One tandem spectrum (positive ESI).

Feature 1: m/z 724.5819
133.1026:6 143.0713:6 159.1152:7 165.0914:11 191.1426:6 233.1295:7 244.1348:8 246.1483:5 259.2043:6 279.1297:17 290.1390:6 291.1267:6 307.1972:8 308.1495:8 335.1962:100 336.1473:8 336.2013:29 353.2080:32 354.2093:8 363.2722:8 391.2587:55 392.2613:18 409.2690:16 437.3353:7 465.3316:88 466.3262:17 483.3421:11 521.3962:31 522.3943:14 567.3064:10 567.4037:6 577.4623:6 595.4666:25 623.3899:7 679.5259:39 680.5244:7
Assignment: Mass differences fit C2H7N to 679.5259. Low-mass fragments fit 165.0914 C10H13O2+. Eluted at 9.1 min.

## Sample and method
Organism: Atta texana
Mass spectrometer: maXis
This injection: method: C18 reversed phase LC, maXis Q-TOF, ESI positive; material: fungus garden; extract: dichloromethane-methanol (2:1); setting: fungus garden layer B
Title: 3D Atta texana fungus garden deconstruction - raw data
